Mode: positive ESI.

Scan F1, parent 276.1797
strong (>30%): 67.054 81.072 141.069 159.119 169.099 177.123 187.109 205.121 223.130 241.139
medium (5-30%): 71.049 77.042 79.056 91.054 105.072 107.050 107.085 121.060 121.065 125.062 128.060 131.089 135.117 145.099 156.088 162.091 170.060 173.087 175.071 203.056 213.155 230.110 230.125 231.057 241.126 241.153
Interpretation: Tentative composition C13H26NO5+. Some main peaks are unassigned, so the spectrum may be mixed. Elutes at 14.6 min.

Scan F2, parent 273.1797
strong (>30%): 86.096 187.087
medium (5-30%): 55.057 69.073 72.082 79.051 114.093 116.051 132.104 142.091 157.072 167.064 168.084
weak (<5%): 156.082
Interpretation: Tentative composition C13H25N2O4+. The call may need more than this one scan. Some main peaks are unassigned, so the spectrum may be mixed. Elutes at 14.5 min.

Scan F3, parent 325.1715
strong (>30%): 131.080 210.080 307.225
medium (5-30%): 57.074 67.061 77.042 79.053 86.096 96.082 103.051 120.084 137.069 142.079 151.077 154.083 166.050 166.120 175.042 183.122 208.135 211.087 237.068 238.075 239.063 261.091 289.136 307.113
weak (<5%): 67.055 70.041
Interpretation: Small ions: 131.080 C5H11N2O2+, 96.082 C6H10N+, 86.096 C5H12N+. Elutes at 14.5 min.

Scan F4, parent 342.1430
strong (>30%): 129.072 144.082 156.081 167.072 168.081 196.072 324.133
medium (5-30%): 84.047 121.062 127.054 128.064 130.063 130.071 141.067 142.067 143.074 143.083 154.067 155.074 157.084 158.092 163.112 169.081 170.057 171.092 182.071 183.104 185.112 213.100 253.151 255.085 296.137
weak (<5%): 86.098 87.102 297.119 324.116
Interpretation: Precursor loses H2O to 324.133, C5H7NO3 to 213.100. Small ions: 158.092 C6H12N3O2+, 156.081 C11H10N+, 127.054 C10H7+. Elutes at 14.5 min.

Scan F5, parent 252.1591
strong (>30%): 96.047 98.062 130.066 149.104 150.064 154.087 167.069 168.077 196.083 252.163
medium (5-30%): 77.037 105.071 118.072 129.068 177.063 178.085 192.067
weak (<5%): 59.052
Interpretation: Tentative composition C14H22NO3+. This ion alone may not settle the call. Elutes at 14.6 min.

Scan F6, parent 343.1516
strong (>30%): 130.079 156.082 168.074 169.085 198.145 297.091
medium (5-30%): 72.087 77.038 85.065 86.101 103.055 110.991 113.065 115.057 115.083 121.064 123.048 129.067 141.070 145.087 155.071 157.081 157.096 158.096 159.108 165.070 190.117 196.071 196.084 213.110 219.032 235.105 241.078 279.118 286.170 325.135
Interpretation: Small ions: 156.082 C11H10N+, 155.071 C8H11O3+, 141.070 C11H9+, 103.055 C8H7+, 77.038 C6H5+. Elutes at 14.5 min.

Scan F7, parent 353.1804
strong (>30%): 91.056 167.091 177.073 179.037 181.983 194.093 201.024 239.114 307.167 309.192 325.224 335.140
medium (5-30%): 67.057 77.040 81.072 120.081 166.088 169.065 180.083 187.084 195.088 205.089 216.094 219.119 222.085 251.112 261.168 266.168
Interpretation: Precursor loses CO2 to 309.192. Small ions: 120.081 C8H10N+, 77.040 C6H5+. Often a marker: 120.081 (phenylalanine immonium); isomers are possible. Elutes at 14.5 min.

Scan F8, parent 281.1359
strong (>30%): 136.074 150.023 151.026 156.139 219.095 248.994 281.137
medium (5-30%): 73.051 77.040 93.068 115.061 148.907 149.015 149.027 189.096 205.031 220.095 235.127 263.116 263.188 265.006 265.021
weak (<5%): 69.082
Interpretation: Tentative composition C13H22NaO5+. This ion alone may not settle the call. Elutes at 14.6 min.

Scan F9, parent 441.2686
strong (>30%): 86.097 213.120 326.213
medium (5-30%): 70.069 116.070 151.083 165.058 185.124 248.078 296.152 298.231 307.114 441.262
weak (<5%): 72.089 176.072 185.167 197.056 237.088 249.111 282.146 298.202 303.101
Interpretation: Small ions: 116.070 C5H10NO2+, 86.097 C5H12N+. Often a marker: 86.097 (leucine or isoleucine immonium); isomers are possible. Elutes at 14.5 min.

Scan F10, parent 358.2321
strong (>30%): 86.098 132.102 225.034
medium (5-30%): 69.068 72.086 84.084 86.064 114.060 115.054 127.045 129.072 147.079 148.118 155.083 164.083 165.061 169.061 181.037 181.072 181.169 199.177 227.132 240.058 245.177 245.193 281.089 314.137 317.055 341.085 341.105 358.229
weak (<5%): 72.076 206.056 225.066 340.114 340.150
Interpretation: The ion is C17H32N3O5+. This ion alone may not settle the call. Elutes at 14.5 min.

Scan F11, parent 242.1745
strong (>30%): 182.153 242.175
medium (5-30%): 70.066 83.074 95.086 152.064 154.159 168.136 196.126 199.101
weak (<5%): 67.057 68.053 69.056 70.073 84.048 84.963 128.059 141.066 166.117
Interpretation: Small ions: 154.159 C10H20N+, 95.086 C7H11+, 70.066 C4H8N+. Elutes at 14.6 min.

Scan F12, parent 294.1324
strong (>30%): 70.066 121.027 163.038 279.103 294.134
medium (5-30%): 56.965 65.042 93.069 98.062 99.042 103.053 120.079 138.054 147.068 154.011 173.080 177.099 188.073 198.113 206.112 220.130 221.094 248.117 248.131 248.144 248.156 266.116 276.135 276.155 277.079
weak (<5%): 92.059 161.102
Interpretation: Likely formula C15H19NO5 ([M+H]+, ion C15H20NO5+). Elutes at 14.5 min.

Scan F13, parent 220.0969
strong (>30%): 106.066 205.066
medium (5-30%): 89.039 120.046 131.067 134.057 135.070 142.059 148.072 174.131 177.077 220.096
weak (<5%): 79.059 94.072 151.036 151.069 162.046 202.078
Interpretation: Small ions: 106.066 C7H8N+, 89.039 C7H5+. Elutes at 14.6 min.

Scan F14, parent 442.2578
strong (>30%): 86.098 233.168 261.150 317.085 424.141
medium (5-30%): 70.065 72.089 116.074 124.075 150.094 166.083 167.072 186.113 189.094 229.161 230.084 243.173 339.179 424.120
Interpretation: Small ions: 86.098 C5H12N+, 70.065 C4H8N+. Often a marker: 86.098 (leucine or isoleucine immonium), 70.065 (proline immonium); isomers are possible. Elutes at 14.5 min.

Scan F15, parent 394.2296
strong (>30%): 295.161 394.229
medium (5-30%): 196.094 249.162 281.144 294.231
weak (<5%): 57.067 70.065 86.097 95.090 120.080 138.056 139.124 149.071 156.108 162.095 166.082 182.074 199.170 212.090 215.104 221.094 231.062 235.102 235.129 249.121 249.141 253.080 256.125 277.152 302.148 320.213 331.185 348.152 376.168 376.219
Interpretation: The ion is C18H33N3NaO5+. This ion alone may not settle the call. Elutes at 14.5 min.

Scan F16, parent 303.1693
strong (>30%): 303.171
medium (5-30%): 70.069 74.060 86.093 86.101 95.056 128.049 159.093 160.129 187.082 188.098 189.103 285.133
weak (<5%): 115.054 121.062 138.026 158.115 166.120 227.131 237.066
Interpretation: Small ions: 128.049 C9H6N+, 115.054 C9H7+, 74.060 C3H8NO+. Elutes at 14.5 min.

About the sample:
Source given for the study: vinegar
Instrument: Agilent 5977B,  TripleTOF5600
Material: commercial vinegar
Project: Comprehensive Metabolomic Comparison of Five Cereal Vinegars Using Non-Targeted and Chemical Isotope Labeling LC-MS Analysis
Keywords: GC-MS, LC-MS
Accession: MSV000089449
